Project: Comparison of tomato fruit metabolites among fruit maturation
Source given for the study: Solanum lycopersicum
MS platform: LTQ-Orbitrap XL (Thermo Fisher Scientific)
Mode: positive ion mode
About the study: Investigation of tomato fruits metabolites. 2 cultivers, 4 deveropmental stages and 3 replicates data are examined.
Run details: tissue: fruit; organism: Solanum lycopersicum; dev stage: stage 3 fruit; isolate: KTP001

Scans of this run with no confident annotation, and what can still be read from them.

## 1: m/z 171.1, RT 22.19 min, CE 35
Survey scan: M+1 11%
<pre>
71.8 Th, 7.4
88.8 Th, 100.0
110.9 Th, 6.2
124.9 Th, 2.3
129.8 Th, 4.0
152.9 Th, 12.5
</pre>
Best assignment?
Ion formula probably C9H19N2O+. This spectrum alone may not be enough to confirm it.

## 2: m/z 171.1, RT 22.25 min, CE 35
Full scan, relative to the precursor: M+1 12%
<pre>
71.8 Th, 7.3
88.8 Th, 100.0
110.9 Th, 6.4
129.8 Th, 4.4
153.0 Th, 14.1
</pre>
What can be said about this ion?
Ion formula probably C9H19N2O+. This spectrum alone may not be enough to confirm it.

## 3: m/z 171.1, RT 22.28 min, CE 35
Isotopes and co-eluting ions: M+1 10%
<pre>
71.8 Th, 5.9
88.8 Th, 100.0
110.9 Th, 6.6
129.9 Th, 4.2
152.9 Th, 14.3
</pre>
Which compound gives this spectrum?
Ion formula probably C9H19N2O+. This spectrum alone may not be enough to confirm it.

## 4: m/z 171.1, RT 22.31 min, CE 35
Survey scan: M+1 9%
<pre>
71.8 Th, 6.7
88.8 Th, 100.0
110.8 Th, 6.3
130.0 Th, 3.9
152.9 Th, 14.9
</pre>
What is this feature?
Ion formula probably C9H19N2O+. This spectrum alone may not be enough to confirm it.

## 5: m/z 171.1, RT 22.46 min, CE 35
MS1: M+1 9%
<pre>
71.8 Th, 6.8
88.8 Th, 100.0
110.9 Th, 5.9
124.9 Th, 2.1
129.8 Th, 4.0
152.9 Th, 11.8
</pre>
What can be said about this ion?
Ion formula probably C9H19N2O+. This spectrum alone may not be enough to confirm it.

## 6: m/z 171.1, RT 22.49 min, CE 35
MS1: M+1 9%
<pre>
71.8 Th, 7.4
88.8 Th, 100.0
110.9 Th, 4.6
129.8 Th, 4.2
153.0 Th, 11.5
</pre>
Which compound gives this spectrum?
Ion formula probably C9H19N2O+. This spectrum alone may not be enough to confirm it.

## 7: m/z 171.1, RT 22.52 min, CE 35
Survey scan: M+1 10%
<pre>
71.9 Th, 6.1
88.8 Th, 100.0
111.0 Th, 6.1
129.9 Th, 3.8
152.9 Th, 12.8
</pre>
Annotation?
Ion formula probably C9H19N2O+. This spectrum alone may not be enough to confirm it.

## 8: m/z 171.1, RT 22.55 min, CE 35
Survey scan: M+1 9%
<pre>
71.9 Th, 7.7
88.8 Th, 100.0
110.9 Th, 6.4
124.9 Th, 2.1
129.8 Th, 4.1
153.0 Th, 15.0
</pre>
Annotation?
Ion formula probably C9H19N2O+. This spectrum alone may not be enough to confirm it.

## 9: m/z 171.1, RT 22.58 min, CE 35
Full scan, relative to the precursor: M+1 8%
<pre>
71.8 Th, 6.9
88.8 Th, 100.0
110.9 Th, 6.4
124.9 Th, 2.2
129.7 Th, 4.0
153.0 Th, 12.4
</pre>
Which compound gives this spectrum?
Ion formula probably C9H19N2O+. This spectrum alone may not be enough to confirm it.

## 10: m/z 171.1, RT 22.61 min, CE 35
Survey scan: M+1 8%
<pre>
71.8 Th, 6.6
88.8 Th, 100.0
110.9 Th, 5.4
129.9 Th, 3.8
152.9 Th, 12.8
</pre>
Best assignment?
Ion formula probably C9H19N2O+. This spectrum alone may not be enough to confirm it.

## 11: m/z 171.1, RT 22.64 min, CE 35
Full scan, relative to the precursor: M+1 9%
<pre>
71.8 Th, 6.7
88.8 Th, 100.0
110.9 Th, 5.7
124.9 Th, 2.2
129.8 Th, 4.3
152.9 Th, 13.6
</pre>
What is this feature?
Ion formula probably C9H19N2O+. This spectrum alone may not be enough to confirm it.

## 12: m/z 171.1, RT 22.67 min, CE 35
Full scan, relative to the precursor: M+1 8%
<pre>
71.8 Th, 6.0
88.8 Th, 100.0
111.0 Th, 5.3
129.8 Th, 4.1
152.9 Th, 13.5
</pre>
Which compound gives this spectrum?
Ion formula probably C9H19N2O+. This spectrum alone may not be enough to confirm it.

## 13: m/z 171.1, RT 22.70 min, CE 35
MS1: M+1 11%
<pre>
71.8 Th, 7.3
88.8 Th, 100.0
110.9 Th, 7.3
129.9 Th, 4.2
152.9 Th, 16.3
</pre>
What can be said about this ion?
Ion formula probably C9H19N2O+. This spectrum alone may not be enough to confirm it.

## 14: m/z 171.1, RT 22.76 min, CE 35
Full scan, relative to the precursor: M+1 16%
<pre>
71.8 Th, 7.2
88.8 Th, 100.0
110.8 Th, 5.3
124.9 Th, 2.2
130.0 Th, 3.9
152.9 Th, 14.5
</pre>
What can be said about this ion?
Ion formula probably C9H19N2O+. This spectrum alone may not be enough to confirm it.

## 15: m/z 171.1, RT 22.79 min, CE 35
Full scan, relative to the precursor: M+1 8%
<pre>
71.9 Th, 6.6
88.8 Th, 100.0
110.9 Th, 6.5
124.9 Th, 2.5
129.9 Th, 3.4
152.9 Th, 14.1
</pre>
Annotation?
Ion formula probably C9H19N2O+. This spectrum alone may not be enough to confirm it.

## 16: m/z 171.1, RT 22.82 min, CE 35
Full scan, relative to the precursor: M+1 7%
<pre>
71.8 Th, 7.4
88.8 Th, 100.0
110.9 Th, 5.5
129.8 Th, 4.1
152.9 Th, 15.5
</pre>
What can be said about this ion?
Ion formula probably C9H19N2O+. This spectrum alone may not be enough to confirm it.

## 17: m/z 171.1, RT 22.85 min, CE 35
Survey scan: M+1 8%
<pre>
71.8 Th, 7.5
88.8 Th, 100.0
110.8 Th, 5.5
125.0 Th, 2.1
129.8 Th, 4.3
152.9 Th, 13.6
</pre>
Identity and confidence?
Ion formula probably C9H19N2O+. This spectrum alone may not be enough to confirm it.

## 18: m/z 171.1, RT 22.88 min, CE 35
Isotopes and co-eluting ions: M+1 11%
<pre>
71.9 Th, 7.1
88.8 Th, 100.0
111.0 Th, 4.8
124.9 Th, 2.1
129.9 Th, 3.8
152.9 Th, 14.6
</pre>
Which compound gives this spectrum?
Ion formula probably C9H19N2O+. This spectrum alone may not be enough to confirm it.

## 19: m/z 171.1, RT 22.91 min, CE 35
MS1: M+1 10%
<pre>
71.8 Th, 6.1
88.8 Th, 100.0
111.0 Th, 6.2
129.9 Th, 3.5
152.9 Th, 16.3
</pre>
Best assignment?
Ion formula probably C9H19N2O+. This spectrum alone may not be enough to confirm it.

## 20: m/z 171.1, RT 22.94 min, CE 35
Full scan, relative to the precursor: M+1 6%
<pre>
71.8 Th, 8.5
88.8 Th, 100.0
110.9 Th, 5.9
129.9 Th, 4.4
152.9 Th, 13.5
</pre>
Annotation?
Ion formula probably C9H19N2O+. This spectrum alone may not be enough to confirm it.

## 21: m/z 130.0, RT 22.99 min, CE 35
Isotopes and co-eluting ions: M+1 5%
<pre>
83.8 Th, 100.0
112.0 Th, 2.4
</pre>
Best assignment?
Ion formula probably C5H8NO3+. This spectrum alone may not be enough to confirm it.

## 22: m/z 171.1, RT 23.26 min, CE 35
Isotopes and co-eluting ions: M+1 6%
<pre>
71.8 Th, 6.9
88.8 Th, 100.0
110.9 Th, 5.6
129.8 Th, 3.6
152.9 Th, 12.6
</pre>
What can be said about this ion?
Ion formula probably C9H19N2O+. This spectrum alone may not be enough to confirm it.

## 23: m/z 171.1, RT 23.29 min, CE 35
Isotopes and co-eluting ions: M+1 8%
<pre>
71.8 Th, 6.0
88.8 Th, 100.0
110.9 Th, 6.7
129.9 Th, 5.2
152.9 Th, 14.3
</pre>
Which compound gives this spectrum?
Ion formula probably C9H19N2O+. This spectrum alone may not be enough to confirm it.

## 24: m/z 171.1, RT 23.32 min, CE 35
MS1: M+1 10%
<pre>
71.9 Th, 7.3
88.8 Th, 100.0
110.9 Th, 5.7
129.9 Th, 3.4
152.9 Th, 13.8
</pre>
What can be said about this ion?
Ion formula probably C9H19N2O+. This spectrum alone may not be enough to confirm it.

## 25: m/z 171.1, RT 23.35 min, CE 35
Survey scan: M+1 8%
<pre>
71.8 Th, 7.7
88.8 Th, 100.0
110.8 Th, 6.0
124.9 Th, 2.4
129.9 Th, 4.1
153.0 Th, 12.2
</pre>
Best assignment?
Ion formula probably C9H19N2O+. This spectrum alone may not be enough to confirm it.

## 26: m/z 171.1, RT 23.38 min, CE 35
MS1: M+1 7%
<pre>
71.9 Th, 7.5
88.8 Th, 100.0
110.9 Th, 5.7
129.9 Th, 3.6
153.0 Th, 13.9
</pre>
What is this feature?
Ion formula probably C9H19N2O+. This spectrum alone may not be enough to confirm it.

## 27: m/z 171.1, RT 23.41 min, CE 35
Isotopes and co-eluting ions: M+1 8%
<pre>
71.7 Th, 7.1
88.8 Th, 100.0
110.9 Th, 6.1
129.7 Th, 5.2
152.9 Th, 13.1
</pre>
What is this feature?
Ion formula probably C9H19N2O+. This spectrum alone may not be enough to confirm it.

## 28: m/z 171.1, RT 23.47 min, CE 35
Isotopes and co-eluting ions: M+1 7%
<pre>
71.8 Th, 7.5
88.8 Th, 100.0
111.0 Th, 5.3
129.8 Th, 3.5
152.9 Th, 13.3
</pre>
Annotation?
Ion formula probably C9H19N2O+. This spectrum alone may not be enough to confirm it.

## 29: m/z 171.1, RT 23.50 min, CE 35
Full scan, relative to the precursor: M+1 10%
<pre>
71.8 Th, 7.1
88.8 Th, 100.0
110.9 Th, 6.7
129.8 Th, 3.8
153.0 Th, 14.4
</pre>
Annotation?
Ion formula probably C9H19N2O+. This spectrum alone may not be enough to confirm it.
